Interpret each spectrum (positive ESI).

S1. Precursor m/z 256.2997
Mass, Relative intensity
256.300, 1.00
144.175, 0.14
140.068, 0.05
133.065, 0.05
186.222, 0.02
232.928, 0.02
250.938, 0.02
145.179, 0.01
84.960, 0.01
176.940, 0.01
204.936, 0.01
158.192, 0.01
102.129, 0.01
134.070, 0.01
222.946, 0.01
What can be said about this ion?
Ion formula C17H38N+; adduct and structure open. Likely class: Organonitrogen compounds. A better scan would help confirm this. Estimated probability 0.98. Retention 5.0 min.

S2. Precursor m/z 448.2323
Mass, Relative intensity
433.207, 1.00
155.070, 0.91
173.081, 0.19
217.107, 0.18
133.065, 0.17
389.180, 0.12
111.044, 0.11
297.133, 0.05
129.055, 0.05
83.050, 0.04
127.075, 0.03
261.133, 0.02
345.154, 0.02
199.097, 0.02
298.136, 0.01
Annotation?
C24H34NO7+; most likely C24H30O7 as [M+NH4]+. No structure assigned. A better scan would help confirm this. Estimated probability 0.81. Retention 5.1 min.

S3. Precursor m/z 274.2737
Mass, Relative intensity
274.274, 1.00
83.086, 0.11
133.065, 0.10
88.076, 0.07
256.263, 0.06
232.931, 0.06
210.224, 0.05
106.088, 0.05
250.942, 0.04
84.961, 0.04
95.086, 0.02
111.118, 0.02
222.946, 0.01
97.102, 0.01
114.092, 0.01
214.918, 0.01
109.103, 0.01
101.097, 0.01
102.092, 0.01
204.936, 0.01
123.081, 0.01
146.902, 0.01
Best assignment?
Neutral losses: H2O to 256.263. Ion formula C16H36NO2+; adduct and structure open. A better scan would help confirm this. Estimated probability 0.92. Retention 5.1 min.

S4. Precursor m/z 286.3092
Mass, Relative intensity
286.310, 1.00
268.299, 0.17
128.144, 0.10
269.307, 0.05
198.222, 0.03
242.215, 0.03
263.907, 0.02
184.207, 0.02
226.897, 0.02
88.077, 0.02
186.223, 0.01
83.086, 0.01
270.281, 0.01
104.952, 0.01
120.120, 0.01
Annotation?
Neutral losses: H2O to 268.299. Small ions: 128.144 C8H18N+, 88.077 C4H10NO+, 83.086 C6H11+. Tentative formulas, best first: C18H40NO+ (score 0.85, explains 73%). The first would be C18H39NO as [M+H]+. Retention 5.1 min.

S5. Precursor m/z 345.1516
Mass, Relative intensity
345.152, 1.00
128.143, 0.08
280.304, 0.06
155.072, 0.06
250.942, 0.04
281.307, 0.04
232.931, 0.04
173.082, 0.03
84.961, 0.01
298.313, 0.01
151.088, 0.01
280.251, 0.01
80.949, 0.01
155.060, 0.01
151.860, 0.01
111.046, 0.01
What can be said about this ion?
Ion formula C14H26NaO8+; adduct and structure open. Another ion of the same compound would help confirm this. Retention 5.1 min.

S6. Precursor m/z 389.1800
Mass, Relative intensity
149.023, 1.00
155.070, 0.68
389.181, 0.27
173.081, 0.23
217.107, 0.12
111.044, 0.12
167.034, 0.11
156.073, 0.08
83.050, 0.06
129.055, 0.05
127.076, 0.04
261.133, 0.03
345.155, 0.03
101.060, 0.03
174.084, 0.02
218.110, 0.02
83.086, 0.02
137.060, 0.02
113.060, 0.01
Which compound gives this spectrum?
Assigned ions: 173.081 C8H13O4+, 155.070 C8H11O3+, 149.023 C8H5O3+. Tentatively 1,4,7,14,17-pentaoxacyclotricosane-8,13,18,23-tetrone, O=C1CCCCC(=O)OCCOC(=O)CCCCC(=O)OCCOCCO1 (C18H28O9, [M+H]+). Estimated probability 0.65. Retention 5.2 min.
Chance of each structure for C18H28O9 [M+H]+: 65% 1,4,7,14,17-pentaoxacyclotricosane-8,13,18,23-tetrone, O=C1CCCCC(=O)OCCOC(=O)CCCCC(=O)OCCOCCO1; 35% something else

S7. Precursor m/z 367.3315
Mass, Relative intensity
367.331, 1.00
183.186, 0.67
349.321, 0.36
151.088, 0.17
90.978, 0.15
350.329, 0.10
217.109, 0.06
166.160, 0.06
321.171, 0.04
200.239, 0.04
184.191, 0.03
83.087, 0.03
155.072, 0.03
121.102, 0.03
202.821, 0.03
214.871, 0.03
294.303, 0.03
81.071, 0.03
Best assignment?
Neutral losses: H2O to 349.321. Tentatively 1,13-diazacyclotetracosane-2,14-dione, O=C1CCCCCCCCCCNC(=O)CCCCCCCCCCN1 (C22H42N2O2, [M+H]+). Estimated probability 0.52. Retention 5.2 min.
Chance of each structure for C22H42N2O2 [M+H]+: 52% 1,13-diazacyclotetracosane-2,14-dione, O=C1CCCCCCCCCCNC(=O)CCCCCCCCCCN1; 48% something else

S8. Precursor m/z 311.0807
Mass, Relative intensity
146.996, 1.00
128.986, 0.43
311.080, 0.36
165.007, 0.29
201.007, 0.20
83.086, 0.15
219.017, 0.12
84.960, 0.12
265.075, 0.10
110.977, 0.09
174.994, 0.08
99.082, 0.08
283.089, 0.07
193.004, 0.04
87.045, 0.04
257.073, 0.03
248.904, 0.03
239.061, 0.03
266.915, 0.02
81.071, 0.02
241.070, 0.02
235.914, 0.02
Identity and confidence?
Neutral losses: CH2O2 to 265.075. Small ions: 83.086 C6H11+. Tentative formulas, best first: C12H15N4O4S+ (score 0.45, explains 88%); C11H21O6P2+ (score 0.24, explains 90%). Retention 5.3 min.

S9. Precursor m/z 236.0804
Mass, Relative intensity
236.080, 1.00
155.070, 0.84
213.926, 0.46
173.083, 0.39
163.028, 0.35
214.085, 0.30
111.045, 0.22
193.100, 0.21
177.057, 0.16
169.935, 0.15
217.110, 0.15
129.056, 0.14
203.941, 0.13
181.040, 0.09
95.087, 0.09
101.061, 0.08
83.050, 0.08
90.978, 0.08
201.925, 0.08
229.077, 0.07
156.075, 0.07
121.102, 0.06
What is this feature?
Unassigned. Retention 5.3 min.

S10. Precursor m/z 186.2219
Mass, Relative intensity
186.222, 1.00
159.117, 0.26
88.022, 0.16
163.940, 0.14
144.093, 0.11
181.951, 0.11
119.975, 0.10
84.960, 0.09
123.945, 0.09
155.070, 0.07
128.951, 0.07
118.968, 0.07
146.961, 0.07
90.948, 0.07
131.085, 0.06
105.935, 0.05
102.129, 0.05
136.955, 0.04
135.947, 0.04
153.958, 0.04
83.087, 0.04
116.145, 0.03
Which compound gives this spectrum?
Tentative composition C12H28N+. May be an in-source fragment. Retention 5.3 min.

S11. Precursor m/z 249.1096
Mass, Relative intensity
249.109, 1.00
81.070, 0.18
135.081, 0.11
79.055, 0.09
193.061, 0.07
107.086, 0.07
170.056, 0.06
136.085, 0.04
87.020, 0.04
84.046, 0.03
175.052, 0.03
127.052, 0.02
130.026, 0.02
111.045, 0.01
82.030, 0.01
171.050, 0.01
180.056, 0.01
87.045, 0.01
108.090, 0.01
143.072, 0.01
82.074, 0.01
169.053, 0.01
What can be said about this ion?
Tentative composition C12H18NaO4+. A better scan would help confirm this. Estimated probability 0.79. Retention 5.3 min.

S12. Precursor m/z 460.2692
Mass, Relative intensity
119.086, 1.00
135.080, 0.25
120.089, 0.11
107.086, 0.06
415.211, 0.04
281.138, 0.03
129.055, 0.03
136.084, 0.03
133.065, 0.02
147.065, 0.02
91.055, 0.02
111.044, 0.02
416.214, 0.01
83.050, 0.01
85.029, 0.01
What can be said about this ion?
Tentative composition C26H38NO6+. A better scan would help confirm this. Estimated probability 0.80. Retention 5.3 min.

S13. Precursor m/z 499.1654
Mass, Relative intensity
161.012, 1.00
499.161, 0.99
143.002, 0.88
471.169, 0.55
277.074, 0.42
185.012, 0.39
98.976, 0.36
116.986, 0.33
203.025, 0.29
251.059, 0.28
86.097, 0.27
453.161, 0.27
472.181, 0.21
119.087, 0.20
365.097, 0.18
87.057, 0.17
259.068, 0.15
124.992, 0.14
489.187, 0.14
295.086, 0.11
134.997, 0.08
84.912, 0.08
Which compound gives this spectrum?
Neutral losses: CO to 471.169, CH2O2 to 453.161. Small ions: 119.087 C9H11+, 87.057 C3H7N2O+, 86.097 C5H12N+. Retention 5.4 min.

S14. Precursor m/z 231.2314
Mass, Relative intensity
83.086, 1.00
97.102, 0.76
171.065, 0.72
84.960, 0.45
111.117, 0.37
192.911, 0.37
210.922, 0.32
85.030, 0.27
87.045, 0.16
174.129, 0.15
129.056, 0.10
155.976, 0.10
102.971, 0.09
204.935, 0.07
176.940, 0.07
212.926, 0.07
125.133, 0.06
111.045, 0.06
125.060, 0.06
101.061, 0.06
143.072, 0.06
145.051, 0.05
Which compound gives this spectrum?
Ion formula C14H31O2+; adduct and structure open. A better scan would help confirm this. Retention 5.5 min.

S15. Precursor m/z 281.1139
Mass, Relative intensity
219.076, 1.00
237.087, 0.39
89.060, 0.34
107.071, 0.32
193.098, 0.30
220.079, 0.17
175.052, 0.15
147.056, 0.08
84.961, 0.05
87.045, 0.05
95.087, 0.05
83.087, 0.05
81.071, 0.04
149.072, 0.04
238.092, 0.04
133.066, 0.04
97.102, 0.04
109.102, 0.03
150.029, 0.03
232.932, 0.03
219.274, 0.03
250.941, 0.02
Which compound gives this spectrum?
Tentative formulas, best first: C13H17N2O5+ (score 0.58, explains 85%). The first would be C13H16N2O5 as [M+H]+. Under C13H17N2O5+: assigned ions: 237.087 C11H13N2O4+, 219.076 C11H11N2O3+, 89.060 C4H9O2+. Retention 5.5 min.

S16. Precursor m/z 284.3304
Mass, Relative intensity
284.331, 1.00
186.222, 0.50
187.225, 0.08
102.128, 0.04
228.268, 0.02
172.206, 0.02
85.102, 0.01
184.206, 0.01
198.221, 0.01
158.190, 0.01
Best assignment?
Tentative composition C19H42N+. Estimated probability 0.77. Retention 5.6 min.

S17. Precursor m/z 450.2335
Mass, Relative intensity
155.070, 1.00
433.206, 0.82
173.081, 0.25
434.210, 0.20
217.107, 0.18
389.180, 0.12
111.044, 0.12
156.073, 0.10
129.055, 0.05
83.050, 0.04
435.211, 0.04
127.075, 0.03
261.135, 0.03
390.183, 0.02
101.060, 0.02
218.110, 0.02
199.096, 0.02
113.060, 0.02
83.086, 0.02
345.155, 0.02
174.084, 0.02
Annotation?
Neutral losses: NH3 to 433.206. [M+NH4]+ of C20H32O10, probably 1,4,7,14,17,20-hexaoxacyclohexacosane-8,13,21,26-tetrone, O=C1CCCCC(=O)OCCOCCOC(=O)CCCCC(=O)OCCOCCO1. Likely class: Carboxylic acids and derivatives. Estimated probability 0.74. Retention 5.6 min.
Chance of each structure for C20H32O10 [M+NH4]+: 74% 1,4,7,14,17,20-hexaoxacyclohexacosane-8,13,21,26-tetrone, O=C1CCCCC(=O)OCCOCCOC(=O)CCCCC(=O)OCCOCCO1; 26% something else

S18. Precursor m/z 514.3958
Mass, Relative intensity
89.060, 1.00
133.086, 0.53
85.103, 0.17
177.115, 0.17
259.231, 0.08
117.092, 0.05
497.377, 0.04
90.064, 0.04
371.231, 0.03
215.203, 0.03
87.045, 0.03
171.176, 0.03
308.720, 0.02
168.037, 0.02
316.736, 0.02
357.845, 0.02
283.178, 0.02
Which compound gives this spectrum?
Peaks explained: 133.086 C6H13O3+, 117.092 C6H13O2+, 89.060 C4H9O2+, 85.103 C6H13+. Tentatively CCCCCCCCCOCCOCCOCCOCCOCCOCCOCCOCCO (C25H52O9, [M+NH4]+). Likely class: Organooxygen compounds. Estimated probability 0.64. Retention 5.7 min.
Chance of each structure for C25H52O9 [M+NH4]+: 64% CCCCCCCCCOCCOCCOCCOCCOCCOCCOCCOCCO; 36% something else

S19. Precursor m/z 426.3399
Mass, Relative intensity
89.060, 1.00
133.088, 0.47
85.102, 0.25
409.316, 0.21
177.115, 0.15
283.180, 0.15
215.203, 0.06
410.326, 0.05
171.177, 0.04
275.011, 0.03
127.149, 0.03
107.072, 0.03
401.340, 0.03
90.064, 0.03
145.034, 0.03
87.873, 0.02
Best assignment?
Neutral losses: NH3 to 409.316. Tentatively CCCCCCCCCOCCOCCOCCOCCOCCOCCO (C21H44O7, [M+NH4]+). Likely class: Organooxygen compounds. Estimated probability 0.65. Retention 5.7 min.
Chance of each structure for C21H44O7 [M+NH4]+: 65% CCCCCCCCCOCCOCCOCCOCCOCCOCCO; 35% something else

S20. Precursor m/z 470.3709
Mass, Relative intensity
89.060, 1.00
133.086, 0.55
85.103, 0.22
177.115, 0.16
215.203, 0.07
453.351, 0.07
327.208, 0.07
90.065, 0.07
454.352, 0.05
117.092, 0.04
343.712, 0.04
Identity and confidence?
Assigned ions: 215.203 C13H27O2+, 133.086 C6H13O3+, 117.092 C6H13O2+, 89.060 C4H9O2+, 85.103 C6H13+. Tentatively CCCCCCCCCOCCOCCOCCOCCOCCOCCOCCO (C23H48O8, [M+NH4]+). Likely class: Organooxygen compounds. Estimated probability 0.61. Retention 5.7 min.
Chance of each structure for C23H48O8 [M+NH4]+: 61% CCCCCCCCCOCCOCCOCCOCCOCCOCCOCCO; 39% something else

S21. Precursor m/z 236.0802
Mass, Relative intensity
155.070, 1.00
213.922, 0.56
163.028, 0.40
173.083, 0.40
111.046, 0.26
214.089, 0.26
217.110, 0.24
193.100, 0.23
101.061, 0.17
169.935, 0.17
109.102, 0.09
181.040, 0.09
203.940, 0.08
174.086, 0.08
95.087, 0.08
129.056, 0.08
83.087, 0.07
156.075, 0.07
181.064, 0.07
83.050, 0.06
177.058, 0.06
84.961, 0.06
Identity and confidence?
Small ions: 83.087 C6H11+. Retention 5.8 min.

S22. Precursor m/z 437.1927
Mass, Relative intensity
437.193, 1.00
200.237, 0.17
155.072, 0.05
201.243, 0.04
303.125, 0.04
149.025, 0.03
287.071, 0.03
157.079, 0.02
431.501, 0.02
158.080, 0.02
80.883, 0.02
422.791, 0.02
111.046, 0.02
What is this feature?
Tentative composition C24H30NaO6+. A better scan would help confirm this. Retention 5.8 min.

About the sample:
Sample origin: Homo sapiens
Acquired on: Q Exactive
Study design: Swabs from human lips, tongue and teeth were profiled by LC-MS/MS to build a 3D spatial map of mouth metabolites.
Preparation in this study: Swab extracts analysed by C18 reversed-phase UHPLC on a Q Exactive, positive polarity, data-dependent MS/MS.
Method: C18 RP-UHPLC, Q Exactive, positive mode
Material: mouth swab
Title: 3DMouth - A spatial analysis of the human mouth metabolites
